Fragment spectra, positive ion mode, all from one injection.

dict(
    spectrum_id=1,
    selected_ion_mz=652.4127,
    ions={89.059: (336, "C4H9O2+"), 117.093: 108, 133.085: (999, "C6H13O3+"), 163.036: 156, 177.111: (434, "C8H17O4+"), 221.139: (134, "C10H21O5+"), 326.204: (198, "C25H26+•"), 337.104: 583, 338.109: 117, 428.313: 145, 590.376: (173, "C26H56NO13+ (loss of C2H6O2)"), 635.388: (269, "C28H59O15+ (loss of NH3)"), 636.384: (142, "C27H58NO15+ (loss of CH4)"), 650.395: 156}
)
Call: Tentatively HO-PEG14-OH, OCCOCCOCCOCCOCCOCCOCCOCCOCCOCCOCCOCCOCCOCCO (C28H58O15, [M+NH4]+). Class: Organooxygen compounds. Confidence 0.58. Observed at 4.0 min.
Possible structures for C28H58O15 [M+NH4]+ (probability): HO-PEG14-OH, OCCOCCOCCOCCOCCOCCOCCOCCOCCOCCOCCOCCOCCOCCO (0.58); not listed (0.42)

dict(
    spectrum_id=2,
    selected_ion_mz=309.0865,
    ions={205.078: 53, 206.083: (179, "C14H10N2+•"), 207.087: 80, 234.076: 48, 235.084: 101, 263.081: (999, "C16H11N2O2+ (loss of CH2O2)"), 264.084: 179, 281.091: (88, "C16H13N2O3+ (loss of CO)"), 309.086: (49, "C17H13N2O4+ precursor")}
)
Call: [M+H]+ of C17H12N2O4, probably Flazin, O=C(O)c1cc2c([nH]c3ccccc32)c(-c2ccc(CO)o2)n1. Confidence 0.81. Observed at 4.6 min.
Possible structures for C17H12N2O4 [M+H]+ (probability): Flazin, O=C(O)c1cc2c([nH]c3ccccc32)c(-c2ccc(CO)o2)n1 (0.81); not listed (0.19)

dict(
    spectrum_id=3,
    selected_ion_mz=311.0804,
    ions={92.050: (181, "C6H6N+ (piece *c1ccc(N)cc1)"), 108.044: (335, "C6H6NO+"), 154.061: (112, "C6H8N3O2+ (piece *Nc1cc(OC)nc(OC)n1)"), 155.068: 73, 156.011: (393, "C6H6NO2S+ (piece *S(=O)(=O)c1ccc(N)cc1)"), 156.076: (999, "C6H10N3O2+ (piece *Nc1cc(OC)nc(OC)n1)"), 157.079: 64, 173.058: 80, 218.022: (84, "C6H8N3O4S+ (piece *S(=O)(=O)Nc1cc(OC)nc(OC)n1)"), 245.103: (117, "C12H13N4O2+ (loss of H2O2S)"), 311.080: (204, "C12H15N4O4S+ precursor")}
)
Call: [M+H]+ of C12H14N4O4S, probably Sulfadimethoxine, COc1cc(NS(=O)(=O)c2ccc(N)cc2)nc(OC)n1. Class: Benzene and substituted derivatives. Confidence 0.79. Observed at 4.4 min.
Possible structures for C12H14N4O4S [M+H]+ (probability): Sulfadimethoxine, COc1cc(NS(=O)(=O)c2ccc(N)cc2)nc(OC)n1 (0.79); sulphamoprine, COc1cc(OC)nc(NS(=O)(=O)c2ccc(N)cc2)n1 (0.09); Sulfadoxine, COc1ncnc(NS(=O)(=O)c2ccc(N)cc2)c1OC (0.05); not listed (0.07)

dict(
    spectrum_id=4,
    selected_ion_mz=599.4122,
    ions={119.085: (54, "C9H11+"), 121.101: (80, "C9H13+"), 133.101: (46, "C10H13+"), 137.096: (46, "C9H13O+"), 145.102: (59, "C11H13+"), 147.082: 83, 151.075: (87, "C9H11O2+"), 157.099: 53, 159.116: (49, "C12H15+"), 161.132: (50, "C12H17+"), 163.110: (52, "C11H15O+"), 165.091: (470, "C10H13O2+"), 166.095: 58, 171.117: (81, "C13H15+"), 181.123: (73, "C11H17O2+"), 183.119: 44, 185.133: (71, "C14H17+"), 203.144: (239, "C14H19O+"), 204.143: 46, 207.136: (72, "C13H19O2+"), 211.147: (45, "C16H19+"), 221.154: (999, "C14H21O2+"), 222.157: 150, 247.169: (180, "C16H23O2+"), 287.201: (170, "C19H27O2+"), 288.204: 45, 299.200: (69, "C20H27O2+"), 313.217: (71, "C21H29O2+"), 327.233: (80, "C22H31O2+"), 365.250: (87, "C25H33O2+"), 391.263: (118, "C27H35O2+"), 419.297: (94, "C29H39O2+ (loss of C11H16O2)"), 427.286: (102, "C27H39O4+ (loss of C13H16)"), 507.349: (115, "C33H47O4+ (loss of C7H8)"), 519.351: 59, 599.412: (534, "C40H55O4+ precursor")}
)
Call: Tentative composition C40H55O4+. Class: Prenol lipids. Confidence 0.76. Observed at 7.4 min.

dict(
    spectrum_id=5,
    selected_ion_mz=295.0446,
    ions={117.033: (61, "C8H5O+ (loss of C5H6O7)"), 135.044: (287, "C8H7O2+ (loss of C5H4O6)"), 145.029: (223, "C9H5O2+ (loss of C4H6O6)"), 163.039: (999, "C9H7O3+ (loss of C4H4O5)"), 164.042: 95}
)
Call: Ion formula C13H11O8+; adduct and structure open. Class: Cinnamic acids and derivatives. Confidence 1.00. Observed at 3.8 min.
Possible structures (probability): caftaric acid, O=C(C=Cc1ccc(O)c(O)c1)OC(C(=O)O)C(O)C(=O)O as [M+H-H2O]+ (0.30); O=C(O)C=C(OC(=O)C=Cc1ccc(O)c(O)c1)C(=O)O as [M+H]+ (in silico) (0.08); not listed (0.62)

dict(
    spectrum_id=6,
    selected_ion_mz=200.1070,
    ions={106.064: (160, "C7H8N+ (loss of C6H6O)"), 107.073: (151, "C7H9N+•"), 108.044: (157, "C6H6NO+ (loss of C7H8)"), 109.052: (999, "C6H7NO+•"), 110.053: 61, 165.070: (58, "C13H9+ (loss of H2O + NH3)"), 167.071: 52, 174.972: 42, 185.085: 69, 198.089: 61, 200.107: (270, "C13H14NO+ precursor")}
)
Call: [M+H]+ of C13H13NO; a weak lead is 3-(4-methylanilino)phenol, Cc1ccc(Nc2cccc(O)c2)cc1 or something close to it. Class: Benzene and substituted derivatives. Confidence 0.50. Observed at 5.6 min.

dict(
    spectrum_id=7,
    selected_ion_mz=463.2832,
    ions={81.070: (43, "C6H9+"), 95.086: (74, "C7H11+"), 98.984: (102, "H4O4P+"), 107.085: (55, "C8H11+"), 109.101: (67, "C8H13+"), 127.015: (147, "C2H8O4P+"), 137.134: 41, 155.012: 109, 183.045: (50, "C12H7O2+"), 201.051: (69, "C5H14O6P+"), 263.238: (65, "C18H31O+"), 337.276: (999, "C21H37O3+ (loss of C2H7O4P)"), 338.277: 246}
)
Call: [M+H]+ of C23H43O7P; a weak lead is CCCCCC=CCC=CCCCCCCCC(=O)OCC(O)COP(=O)(O)OCC or something close to it. Class: Glycerophospholipids. Confidence 0.53. Observed at 7.5 min.
Possible structures for C23H43O7P [M+H]+ (probability): CCCCCC=CCC=CCCCCCCCC(=O)OCC(O)COP(=O)(O)OCC (0.41); CCCCCC=CCC=CCCCCCCCC(=O)OC(CO)COP(=O)(O)OCC (in silico) (0.05); not listed (0.54)

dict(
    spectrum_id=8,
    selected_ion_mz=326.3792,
    ions={186.222: (279, "C12H28N+ (loss of C10H20)"), 187.227: 32, 326.379: (999, "C22H48N+ precursor")}
)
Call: [M]+ of C22H48N; a weak lead is Didecyl-dimethylammonium, CCCCCCCCCC[N+](C)(C)CCCCCCCCCC or something close to it. This scan alone may not settle the call. Confidence 0.52. Observed at 7.9 min.
Possible structures for C22H48N [M]+ (probability): Didecyl-dimethylammonium, CCCCCCCCCC[N+](C)(C)CCCCCCCCCC (0.52); not listed (0.48)

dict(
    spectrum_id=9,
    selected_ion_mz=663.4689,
    ions={95.086: (44, "C7H11+"), 226.180: 49, 263.238: (66, "C18H31O+"), 337.278: 41, 519.407: (999, "C32H55O5+ (loss of CH13NaO6)"), 520.409: 400, 521.417: 84, 525.419: 87, 642.416: 53, 663.470: (978, "C33H68NaO11+ precursor")}
)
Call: Tentative composition C33H68NaO11+. Another ion of the same compound would help confirm this. Confidence 0.72. Observed at 8.1 min.

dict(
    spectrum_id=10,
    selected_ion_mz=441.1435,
    ions={92.051: (136, "C6H6N+"), 108.044: (418, "C6H6NO+"), 118.065: (70, "C8H8N+"), 120.057: 42, 121.050: 44, 122.059: 146, 124.087: (580, "C6H10N3+ (piece *Nc1nc(C)cc(C)n1)"), 125.068: 45, 127.040: (79, "C6H7O3+"), 136.075: (85, "C8H10NO+"), 145.049: (77, "C6H9O4+"), 156.012: (279, "C6H6NO2S+"), 160.073: 49, 186.033: 182, 204.043: 933, 205.046: 45, 236.094: (50, "C9H18NO4S+"), 238.109: 78, 254.103: (439, "C12H16NO5+ (piece *c1ccc(NC2OC(CO)C(O)C(O)C2O)cc1)"), 255.107: 102, 256.115: 44, 270.098: 61, 279.089: 69, 318.062: 204, 321.101: 132, 336.075: 44, 441.144: (999, "C18H25N4O7S+ precursor")}
)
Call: [M+H]+ of C18H24N4O7S, probably Cc1cc(C)nc(NS(=O)(=O)c2ccc(NC3OC(CO)C(O)C(O)C3O)cc2)n1. Confidence 0.76. Observed at 1.1 min.
Possible structures for C18H24N4O7S [M+H]+ (probability): Cc1cc(C)nc(NS(=O)(=O)c2ccc(NC3OC(CO)C(O)C(O)C3O)cc2)n1 (0.76); not listed (0.24)

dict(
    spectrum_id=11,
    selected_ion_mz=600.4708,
    ions={89.061: (295, "C4H9O2+"), 119.086: (98, "C9H11+"), 121.101: (94, "C9H13+"), 123.118: (105, "C9H15+"), 133.087: (999, "C6H13O3+"), 165.089: 103, 177.112: (482, "C8H17O4+"), 183.117: (103, "C14H15+"), 195.121: (88, "C8H19O5+"), 221.156: 340, 222.158: 114, 233.151: (95, "C15H21O2+"), 287.202: (94, "C19H27O2+"), 371.229: (125, "C16H35O9+"), 415.253: (345, "C18H39O10+ (loss of C12H27N)"), 416.260: 164}
)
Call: [M+NH4]+ of C30H62O10; a weak lead is Polidocanol, CCCCCCCCCCCCOCCOCCOCCOCCOCCOCCOCCOCCOCCO or something close to it. Class: Organooxygen compounds. Confidence 0.69. Observed at 7.7 min.
Possible structures for C30H62O10 [M+NH4]+ (probability): Polidocanol, CCCCCCCCCCCCOCCOCCOCCOCCOCCOCCOCCOCCOCCO (0.69); not listed (0.31)

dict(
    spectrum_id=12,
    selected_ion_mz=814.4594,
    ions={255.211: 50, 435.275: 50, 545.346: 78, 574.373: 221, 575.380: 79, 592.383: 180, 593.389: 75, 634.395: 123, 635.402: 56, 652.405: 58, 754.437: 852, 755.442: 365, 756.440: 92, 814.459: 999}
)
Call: Precursor loses C2H4O2 to 754.437, C6H12O6 to 634.395. Formula: undetermined. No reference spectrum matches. Observed at 4.0 min.

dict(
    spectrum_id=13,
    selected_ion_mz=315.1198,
    ions={105.034: (32, "C7H5O+"), 149.060: (313, "C9H9O2+ (loss of C7H11NaO3)"), 163.037: (33, "C7H8NaO3+ (loss of C9H12O2)"), 315.120: (999, "C16H20NaO5+ precursor")}
)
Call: Tentative composition C16H20NaO5+. Confidence 0.52. Observed at 4.8 min.
Possible structures for C16H20O5 [M+Na]+ (probability): 2-[2-(2-prop-2-ynoxyethoxy)ethoxy]ethyl benzoate, C#CCOCCOCCOCCOC(=O)c1ccccc1 (0.11); not listed (0.89)

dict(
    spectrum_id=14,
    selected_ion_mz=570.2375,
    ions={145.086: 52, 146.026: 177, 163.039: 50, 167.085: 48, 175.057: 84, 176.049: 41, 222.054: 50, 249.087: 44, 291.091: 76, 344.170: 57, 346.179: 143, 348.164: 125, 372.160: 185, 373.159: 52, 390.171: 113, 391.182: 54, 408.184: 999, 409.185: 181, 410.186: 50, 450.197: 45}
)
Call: Precursor loses C6H10O5 to 408.184, C6H12O6 to 390.171. Candidate ion formulas, none certain: C27H40NO10S+ 0.09. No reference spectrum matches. Observed at 4.6 min.

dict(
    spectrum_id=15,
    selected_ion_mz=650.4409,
    ions={152.143: (86, "C10H18N+"), 155.010: (47, "C3H8O5P+"), 184.074: (999, "C5H15NO4P+"), 185.068: 54, 239.240: 45, 254.174: (422, "C14H24NO3+"), 255.181: 51, 272.187: (546, "C14H26NO4+"), 273.192: 61, 313.273: (73, "C19H37O3+"), 337.104: 101, 510.419: 698, 511.420: 162, 512.429: (47, "C30H58NO5+ (loss of C3H7O4P)")}
)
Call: Likely the lipid PC 25:1;O (C33H64NO9P, [M+H]+). Confidence 0.73. Observed at 8.1 min.

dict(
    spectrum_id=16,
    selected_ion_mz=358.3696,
    ions={88.077: (31, "C4H10NO+"), 102.091: (27, "C5H12NO+"), 106.087: (27, "C4H12NO2+"), 314.344: 19, 340.359: (101, "C22H46NO+ (loss of H2O)"), 358.370: (999, "C22H48NO2+ precursor")}
)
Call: Tentative composition C22H48NO2+. This scan alone may not settle the call. Confidence 0.87. Observed at 7.8 min.
Possible structures for C22H44O2 [M+NH4]+ (probability): behenic-acid, CCCCCCCCCCCCCCCCCCCCCC(=O)O (0.26); not listed (0.74)

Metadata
Source given for the study: food metagenome
Mass spectrometer: maXis
Study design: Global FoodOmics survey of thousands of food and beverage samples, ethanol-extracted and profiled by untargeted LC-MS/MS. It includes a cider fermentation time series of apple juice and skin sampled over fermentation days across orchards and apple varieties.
Material: food
Method: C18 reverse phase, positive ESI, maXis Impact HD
Data set: GFOP - Food - Plate1-26;28
Keywords: Food, Global FoodOmics, GFOP, Beverage
